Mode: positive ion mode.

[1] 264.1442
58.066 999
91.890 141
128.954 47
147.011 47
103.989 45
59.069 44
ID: Best ion formula, uncertain: C11H22NO6+. Another ion of the same compound would help confirm this. Observed at 2.9 min.
Peak formulas, by exact mass: 58.066 = C3H8N+

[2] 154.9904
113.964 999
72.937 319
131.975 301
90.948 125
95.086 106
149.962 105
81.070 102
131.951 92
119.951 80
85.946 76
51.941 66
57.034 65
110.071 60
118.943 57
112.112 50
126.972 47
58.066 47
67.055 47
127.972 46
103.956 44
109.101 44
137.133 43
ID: Reads as inorganic or metal-containing ion. Observed at 2.8 min.

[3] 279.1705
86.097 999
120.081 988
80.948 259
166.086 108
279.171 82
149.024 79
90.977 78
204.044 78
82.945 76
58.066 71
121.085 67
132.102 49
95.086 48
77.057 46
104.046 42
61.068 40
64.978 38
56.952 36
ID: [M+H]+ of C15H22N2O3; a weak lead is H-Leu-Phe-OH, CC(C)CC(N)C(=O)NC(Cc1ccccc1)C(=O)O or something close to it. Class: Carboxylic acids and derivatives. Observed at 2.6 min.
Ranked candidates for C15H22N2O3 [M+H]+: H-Leu-Phe-OH, CC(C)CC(N)C(=O)NC(Cc1ccccc1)C(=O)O: 0.51; H-Ile-Phe, CCC(C)C(N)C(=O)NC(Cc1ccccc1)C(=O)O: 0.06; other: 0.43
Peak formulas, by exact mass: 58.066 = C3H8N+; 86.097 = C5H12N+; 95.086 = C7H11+; 120.081 = C8H10N+; 132.102 = C6H14NO2+; 149.024 = C8H5O3+; 166.086 = C9H12NO2+; 279.171 = C15H23N2O3+ (precursor)

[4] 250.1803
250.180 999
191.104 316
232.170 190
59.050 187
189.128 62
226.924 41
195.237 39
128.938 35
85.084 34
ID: Ion C15H24NO2+, likely [M+H]+ of C15H23NO2; structure open. Observed at 2.7 min.

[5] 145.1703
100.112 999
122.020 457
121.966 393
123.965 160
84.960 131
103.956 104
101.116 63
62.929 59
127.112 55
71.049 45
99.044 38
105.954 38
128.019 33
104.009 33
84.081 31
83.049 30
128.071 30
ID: Ion C8H21N2+, likely [M+H]+ of C8H20N2; structure open. Some main peaks are unassigned, so the spectrum may be mixed. Observed at 2.7 min.

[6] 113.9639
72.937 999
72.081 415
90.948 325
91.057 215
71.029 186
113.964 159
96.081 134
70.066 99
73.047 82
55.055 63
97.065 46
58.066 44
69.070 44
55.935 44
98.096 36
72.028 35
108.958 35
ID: Likely iron adduct ion: FeC2H4NO+. Observed at 2.6 min.

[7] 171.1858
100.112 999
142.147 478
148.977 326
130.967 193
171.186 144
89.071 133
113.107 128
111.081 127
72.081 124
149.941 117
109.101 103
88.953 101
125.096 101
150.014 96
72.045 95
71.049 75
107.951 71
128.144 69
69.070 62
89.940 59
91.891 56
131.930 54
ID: Ion C10H23N2+, likely [M+H]+ of C10H22N2; structure open. Observed at 2.6 min.
Ranked candidates for C10H22N2 [M+H]+: N,N,N',N'-tetraethylethene-1,2-diamine, CCN(C=CN(CC)CC)CC: 0.17; other: 0.83
Peak formulas, by exact mass: 69.070 = C5H9+; 72.081 = C4H10N+; 100.112 = C6H14N+; 113.107 = C6H13N2+; 128.144 = C8H18N+; 171.186 = C10H23N2+ (precursor)

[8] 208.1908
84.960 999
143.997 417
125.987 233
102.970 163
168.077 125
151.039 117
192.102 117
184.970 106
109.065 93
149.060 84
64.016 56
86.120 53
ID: Best ion formula, uncertain: C10H26NO3+. A better scan would help confirm this. Some main peaks are unassigned, so the spectrum may be mixed. Observed at 2.8 min.

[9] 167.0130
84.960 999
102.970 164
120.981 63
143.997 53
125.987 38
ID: Reads as inorganic or metal-containing ion. Observed at 2.6 min.

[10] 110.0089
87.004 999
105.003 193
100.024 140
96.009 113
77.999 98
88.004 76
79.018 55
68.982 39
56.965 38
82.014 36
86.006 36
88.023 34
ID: Likely magnesium adduct ion: MgC3H4NO2+. Observed at 2.9 min.

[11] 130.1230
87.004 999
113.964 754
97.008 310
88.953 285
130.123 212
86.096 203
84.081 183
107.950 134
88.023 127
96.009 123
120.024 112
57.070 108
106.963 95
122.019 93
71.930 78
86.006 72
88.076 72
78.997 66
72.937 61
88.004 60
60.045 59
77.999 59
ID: Best ion formula, uncertain: C7H16NO+. A better scan would help confirm this. Some main peaks are unassigned, so the spectrum may be mixed. Observed at 3.0 min.

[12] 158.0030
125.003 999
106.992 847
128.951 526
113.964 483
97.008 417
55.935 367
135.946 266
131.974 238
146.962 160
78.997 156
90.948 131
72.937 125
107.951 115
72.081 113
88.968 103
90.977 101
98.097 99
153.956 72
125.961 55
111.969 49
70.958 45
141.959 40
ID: No confident formula. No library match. Observed at 2.9 min.

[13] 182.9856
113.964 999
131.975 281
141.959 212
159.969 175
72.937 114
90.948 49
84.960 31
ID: Reads as inorganic or metal-containing ion. Observed at 2.7 min.

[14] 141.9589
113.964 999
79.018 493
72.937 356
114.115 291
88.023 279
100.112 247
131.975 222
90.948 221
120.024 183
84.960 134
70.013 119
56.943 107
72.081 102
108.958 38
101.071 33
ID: Likely iron adduct ion: FeC3H4NO2+. A better scan would help confirm this. Observed at 2.9 min.

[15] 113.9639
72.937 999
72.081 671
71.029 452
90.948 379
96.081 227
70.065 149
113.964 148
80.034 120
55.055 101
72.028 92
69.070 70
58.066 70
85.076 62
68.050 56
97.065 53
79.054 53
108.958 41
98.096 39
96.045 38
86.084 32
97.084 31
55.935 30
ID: Likely iron adduct ion: FeC2H4NO+. A better scan would help confirm this. Observed at 3.0 min.

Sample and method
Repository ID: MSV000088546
